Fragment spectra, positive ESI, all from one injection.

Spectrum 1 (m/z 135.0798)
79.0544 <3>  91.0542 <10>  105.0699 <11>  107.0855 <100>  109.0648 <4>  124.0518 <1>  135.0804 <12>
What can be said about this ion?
C9H11O+; most likely C9H10O as [M+H]+. No structure assigned. Class: Benzene and substituted derivatives. Eluted at 4.5 min.
Structure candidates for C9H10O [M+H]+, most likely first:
15% 3,4-Dimethylbenzaldehyde, Cc1ccc(C=O)cc1C
7% 2,4-Dimethylbenzaldehyde, Cc1ccc(C=O)c(C)c1
4% 3,5-Dimethylbenzaldehyde, Cc1cc(C)cc(C=O)c1
74% none of these
Peak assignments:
m/z 91.0542 C7H7+ (loss of C2H4O)
m/z 105.0699 C8H9+ (loss of CH2O)
m/z 107.0855 C8H11+ (loss of CO)
m/z 109.0648 C7H9O+ (loss of C2H2)
m/z 135.0804 precursor

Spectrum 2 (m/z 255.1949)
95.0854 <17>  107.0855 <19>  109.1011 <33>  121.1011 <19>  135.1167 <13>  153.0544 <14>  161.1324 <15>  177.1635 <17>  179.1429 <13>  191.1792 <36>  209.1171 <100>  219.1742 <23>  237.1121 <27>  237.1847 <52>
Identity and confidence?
Composition C15H27O3+; not identified further. Eluted at 4.2 min.
Peak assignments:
m/z 95.0854 C7H11+
m/z 107.0855 C8H11+
m/z 109.1011 C8H13+
m/z 121.1011 C9H13+
m/z 135.1167 C10H15+
m/z 161.1324 C12H17+ (loss of C3H10O3)
m/z 177.1635 C13H21+ (loss of C2H6O3)
m/z 179.1429 C12H19O+ (loss of C3H8O2)
m/z 191.1792 C14H23+ (loss of CH2O2 + H2O)
m/z 219.1742 C15H23O+ (loss of 2 H2O)
m/z 237.1847 C15H25O2+ (loss of H2O)

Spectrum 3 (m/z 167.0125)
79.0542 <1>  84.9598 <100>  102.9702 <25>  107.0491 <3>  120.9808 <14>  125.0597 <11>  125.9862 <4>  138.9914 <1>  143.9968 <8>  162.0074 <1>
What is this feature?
Likely inorganic or metal-containing ion. Eluted at 4.3 min.

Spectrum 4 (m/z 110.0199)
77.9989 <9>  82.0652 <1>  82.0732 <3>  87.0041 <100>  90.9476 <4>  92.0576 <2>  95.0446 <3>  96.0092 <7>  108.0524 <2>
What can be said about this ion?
Likely magnesium adduct ion: MgC2H4N3O+. A better scan would help confirm this. Eluted at 4.3 min.

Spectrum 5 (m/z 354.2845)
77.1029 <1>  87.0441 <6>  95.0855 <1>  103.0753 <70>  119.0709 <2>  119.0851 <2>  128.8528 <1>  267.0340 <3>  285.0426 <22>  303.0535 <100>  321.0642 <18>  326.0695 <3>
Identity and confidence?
Fragments with one fitting formula: 103.0753 C5H11O2+, 87.0441 C4H7O2+. Eluted at 4.7 min.

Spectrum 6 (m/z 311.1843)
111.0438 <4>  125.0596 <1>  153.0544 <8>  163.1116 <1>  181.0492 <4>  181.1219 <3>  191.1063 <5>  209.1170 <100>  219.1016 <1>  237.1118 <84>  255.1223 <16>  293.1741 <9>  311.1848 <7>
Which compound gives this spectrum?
C17H27O5+; most likely C17H26O5 as [M+H]+. No structure assigned. Eluted at 4.2 min.
Peak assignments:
m/z 153.0544 C8H9O3+
m/z 181.0492 C9H9O4+
m/z 191.1063 C12H15O2+
m/z 209.1170 C12H17O3+
m/z 237.1118 C13H17O4+ (loss of C4H10O)
m/z 255.1223 C13H19O5+ (loss of C4H8)
m/z 293.1741 C17H25O4+ (loss of H2O)
m/z 311.1848 precursor

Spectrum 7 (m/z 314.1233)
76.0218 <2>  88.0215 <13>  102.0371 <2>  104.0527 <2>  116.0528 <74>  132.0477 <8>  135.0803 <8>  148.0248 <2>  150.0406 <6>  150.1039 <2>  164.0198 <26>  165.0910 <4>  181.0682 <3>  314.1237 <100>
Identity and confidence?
Formula candidates: C15H24NO2S2+ (100% of fragment height). Top candidate: [M+H]+ of C15H23NO2S2. If C15H24NO2S2+: fragments: 181.0682 C10H13OS+, 165.0910 C10H13O2+, 164.0198 C5H10NOS2+, 150.0406 C5H12NS2+, 135.0803 C9H11O+, 132.0477 C5H10NOS+, 116.0528 C5H10NS+, 88.0215 C3H6NS+. Eluted at 4.1 min.

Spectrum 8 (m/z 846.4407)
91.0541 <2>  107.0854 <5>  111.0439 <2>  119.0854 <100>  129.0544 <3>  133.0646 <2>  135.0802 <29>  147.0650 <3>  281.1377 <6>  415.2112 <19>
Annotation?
Tentatively Dimethyldibenzylidene sorbitol, Cc1ccc(C2OC3COC(c4ccc(C)c(C)c4)OC3C(C(O)CO)O2)cc1C or a related isomer (C24H30O6, [2M+NH4]+). Another ion of the same compound would help confirm this. Eluted at 4.5 min.
Peak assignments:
m/z 107.0854 C8H11+
m/z 119.0854 C9H11+
m/z 135.0802 C9H11O+
m/z 281.1377 C15H21O5+
m/z 415.2112 C24H31O6+

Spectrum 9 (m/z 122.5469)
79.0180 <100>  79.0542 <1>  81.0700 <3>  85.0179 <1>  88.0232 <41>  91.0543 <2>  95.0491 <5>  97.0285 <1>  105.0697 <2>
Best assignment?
No annotation. Eluted at 4.2 min.

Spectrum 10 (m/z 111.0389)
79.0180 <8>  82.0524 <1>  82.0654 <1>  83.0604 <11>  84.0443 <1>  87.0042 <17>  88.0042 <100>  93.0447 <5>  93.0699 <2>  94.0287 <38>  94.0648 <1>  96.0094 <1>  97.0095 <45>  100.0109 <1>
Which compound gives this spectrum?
No confident match or formula. Eluted at 4.4 min.

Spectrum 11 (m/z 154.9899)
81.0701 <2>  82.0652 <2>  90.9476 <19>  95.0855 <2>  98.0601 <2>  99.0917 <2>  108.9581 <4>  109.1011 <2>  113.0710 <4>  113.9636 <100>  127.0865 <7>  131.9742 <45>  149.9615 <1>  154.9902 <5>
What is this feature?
Likely inorganic or metal-containing ion. Eluted at 4.4 min.

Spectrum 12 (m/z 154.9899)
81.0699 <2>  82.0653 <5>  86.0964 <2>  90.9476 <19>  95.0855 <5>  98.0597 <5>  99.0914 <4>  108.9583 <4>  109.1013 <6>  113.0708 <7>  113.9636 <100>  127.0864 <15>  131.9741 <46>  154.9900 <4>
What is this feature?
Likely inorganic or metal-containing ion. Eluted at 4.0 min.

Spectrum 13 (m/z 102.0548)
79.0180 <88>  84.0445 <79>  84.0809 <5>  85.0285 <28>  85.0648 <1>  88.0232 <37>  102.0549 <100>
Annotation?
C4H8NO2+; most likely C4H7NO2 as [M+H]+. No structure assigned. Eluted at 4.1 min.

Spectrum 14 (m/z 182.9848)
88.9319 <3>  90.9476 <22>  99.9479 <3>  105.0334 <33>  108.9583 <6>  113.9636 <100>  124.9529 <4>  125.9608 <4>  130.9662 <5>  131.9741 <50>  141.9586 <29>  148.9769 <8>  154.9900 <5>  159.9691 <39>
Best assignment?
Likely inorganic or metal-containing ion. Eluted at 4.4 min.

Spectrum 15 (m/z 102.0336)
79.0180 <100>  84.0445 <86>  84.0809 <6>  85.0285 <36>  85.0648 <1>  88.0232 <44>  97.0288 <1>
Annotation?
Best ion formula, uncertain: C7H4N+. Another ion of the same compound would help confirm this. Some main peaks are unassigned, so the spectrum may be mixed. Eluted at 4.0 min.

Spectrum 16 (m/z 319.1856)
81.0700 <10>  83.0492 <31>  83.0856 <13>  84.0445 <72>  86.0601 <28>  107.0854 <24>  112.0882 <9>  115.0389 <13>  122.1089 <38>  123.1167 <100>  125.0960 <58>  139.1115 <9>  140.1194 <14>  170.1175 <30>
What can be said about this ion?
Best ion formula, uncertain: C17H28NaO4+. Another ion of the same compound would help confirm this. Eluted at 4.5 min.
Peak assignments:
m/z 81.0700 C6H9+
m/z 83.0492 C5H7O+
m/z 83.0856 C6H11+
m/z 107.0854 C8H11+
m/z 115.0389 C5H7O3+
m/z 123.1167 C9H15+
m/z 125.0960 C8H13O+
m/z 139.1115 C9H15O+

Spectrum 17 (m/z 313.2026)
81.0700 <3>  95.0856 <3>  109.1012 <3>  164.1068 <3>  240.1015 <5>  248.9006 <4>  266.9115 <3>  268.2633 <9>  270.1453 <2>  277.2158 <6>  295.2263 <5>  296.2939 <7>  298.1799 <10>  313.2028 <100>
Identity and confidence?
Fragments with one fitting formula: 109.1012 C8H13+, 95.0856 C7H11+, 81.0700 C6H9+. Eluted at 4.6 min.

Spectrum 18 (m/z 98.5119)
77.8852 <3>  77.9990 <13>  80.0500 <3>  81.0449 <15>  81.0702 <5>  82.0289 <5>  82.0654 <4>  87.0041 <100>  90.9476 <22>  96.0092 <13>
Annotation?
Unassigned. Eluted at 4.3 min.

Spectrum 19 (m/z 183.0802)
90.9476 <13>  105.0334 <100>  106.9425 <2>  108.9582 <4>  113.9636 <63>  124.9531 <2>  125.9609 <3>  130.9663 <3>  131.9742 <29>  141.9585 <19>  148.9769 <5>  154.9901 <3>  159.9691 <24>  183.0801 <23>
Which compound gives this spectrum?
[M+H]+ of C13H10O, probably Benzophenone, O=C(c1ccccc1)c1ccccc1. Some main peaks are unassigned, so the spectrum may be mixed. Eluted at 4.4 min.

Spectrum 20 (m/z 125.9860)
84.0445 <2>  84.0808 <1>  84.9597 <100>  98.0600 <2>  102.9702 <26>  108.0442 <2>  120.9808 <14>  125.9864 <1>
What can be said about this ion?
Likely calcium adduct ion: CaC3H4NO2+. Eluted at 4.0 min.

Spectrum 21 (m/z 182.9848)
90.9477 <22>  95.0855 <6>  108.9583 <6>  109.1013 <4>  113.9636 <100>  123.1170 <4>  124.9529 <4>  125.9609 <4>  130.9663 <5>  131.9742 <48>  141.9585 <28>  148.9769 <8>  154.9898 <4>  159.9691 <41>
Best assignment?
Likely inorganic or metal-containing ion. Eluted at 3.9 min.

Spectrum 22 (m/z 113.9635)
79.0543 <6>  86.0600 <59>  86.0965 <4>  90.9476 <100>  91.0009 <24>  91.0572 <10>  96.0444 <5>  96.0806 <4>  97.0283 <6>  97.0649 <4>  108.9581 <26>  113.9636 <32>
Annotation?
No annotation. Eluted at 4.3 min.

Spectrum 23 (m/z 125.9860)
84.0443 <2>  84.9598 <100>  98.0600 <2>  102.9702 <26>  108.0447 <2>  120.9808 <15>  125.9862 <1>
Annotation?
Likely calcium adduct ion: CaC3H4NO2+. Eluted at 4.3 min.

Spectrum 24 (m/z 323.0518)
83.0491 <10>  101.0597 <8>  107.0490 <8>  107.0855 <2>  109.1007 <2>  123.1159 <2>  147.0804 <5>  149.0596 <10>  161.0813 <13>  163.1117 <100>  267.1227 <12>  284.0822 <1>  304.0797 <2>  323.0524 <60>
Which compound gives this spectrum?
Formula candidates: C11H16O9P+ (78% of fragment height); C14H15N2O3S2+ (72% of fragment height). Top candidate: [M+H]+ of C11H15O9P. If C11H16O9P+: peaks explained: 161.0813 C7H13O4+, 149.0596 C9H9O2+, 147.0804 C10H11O+, 107.0490 C7H7O+, 101.0597 C5H9O2+, 83.0491 C5H7O+. Eluted at 4.3 min.

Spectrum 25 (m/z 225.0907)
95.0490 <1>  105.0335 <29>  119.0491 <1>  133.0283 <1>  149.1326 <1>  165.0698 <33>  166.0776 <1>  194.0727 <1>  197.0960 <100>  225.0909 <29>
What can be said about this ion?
[M+H-H2O]+ of C15H14O3; best candidate, uncertain: methyl 2-hydroxy-2,2-diphenylacetate, COC(=O)C(O)(c1ccccc1)c1ccccc1. Eluted at 4.6 min.
Structure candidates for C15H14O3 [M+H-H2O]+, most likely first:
69% methyl 2-hydroxy-2,2-diphenylacetate, COC(=O)C(O)(c1ccccc1)c1ccccc1
31% none of these
Peak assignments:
m/z 105.0335 C7H5O+
m/z 165.0698 C13H9+ (loss of C2H4O2)
m/z 197.0960 C14H13O+ (loss of CO)
m/z 225.0909 precursor

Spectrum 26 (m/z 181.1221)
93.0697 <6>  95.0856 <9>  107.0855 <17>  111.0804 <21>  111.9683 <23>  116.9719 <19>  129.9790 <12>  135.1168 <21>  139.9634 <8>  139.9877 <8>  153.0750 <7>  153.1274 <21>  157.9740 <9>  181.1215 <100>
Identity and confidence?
C11H17O2+; most likely C11H16O2 as [M+H]+. No structure assigned. Eluted at 4.3 min.
Peak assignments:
m/z 93.0697 C7H9+ (loss of C4H8O2)
m/z 95.0856 C7H11+ (loss of C4H6O2)
m/z 107.0855 C8H11+ (loss of C3H6O2)
m/z 111.0804 C7H11O+ (loss of C4H6O)
m/z 135.1168 C10H15+ (loss of CH2O2)
m/z 153.1274 C10H17O+ (loss of CO)
m/z 181.1215 precursor

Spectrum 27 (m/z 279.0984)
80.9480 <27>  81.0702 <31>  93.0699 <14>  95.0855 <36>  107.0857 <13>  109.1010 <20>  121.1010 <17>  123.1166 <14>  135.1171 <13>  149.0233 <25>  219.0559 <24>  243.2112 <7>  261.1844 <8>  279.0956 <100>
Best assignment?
Fragments with one fitting formula: 135.1171 C10H15+, 123.1166 C9H15+, 121.1010 C9H13+, 109.1010 C8H13+, 107.0857 C8H11+, 95.0855 C7H11+, 93.0699 C7H9+, 81.0702 C6H9+. Eluted at 4.6 min.

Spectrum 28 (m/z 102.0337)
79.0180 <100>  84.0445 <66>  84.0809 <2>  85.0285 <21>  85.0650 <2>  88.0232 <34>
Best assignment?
Not annotated. Eluted at 4.8 min.

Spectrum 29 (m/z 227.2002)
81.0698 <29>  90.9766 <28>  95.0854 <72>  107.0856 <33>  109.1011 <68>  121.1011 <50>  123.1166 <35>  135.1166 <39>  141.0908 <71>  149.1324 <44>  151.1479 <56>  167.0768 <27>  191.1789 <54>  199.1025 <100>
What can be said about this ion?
Losses from the precursor: 2 H2O to 191.1789. Fragments with one fitting formula: 151.1479 C11H19+, 123.1166 C9H15+, 109.1011 C8H13+, 95.0854 C7H11+, 81.0698 C6H9+. Eluted at 4.5 min.

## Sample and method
Organism or sample type: Homo sapiens
Acquired on: Q Exactive
Study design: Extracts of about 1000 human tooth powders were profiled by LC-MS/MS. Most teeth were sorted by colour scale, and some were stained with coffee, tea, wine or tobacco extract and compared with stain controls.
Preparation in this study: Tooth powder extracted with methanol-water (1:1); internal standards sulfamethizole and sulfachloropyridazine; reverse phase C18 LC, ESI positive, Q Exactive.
Extract: methanol-water (1:1)
Method: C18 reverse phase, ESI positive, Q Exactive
Material: tooth powder
Clinical group: no disease reported
Dataset: phase2 1000 teeth
Accession: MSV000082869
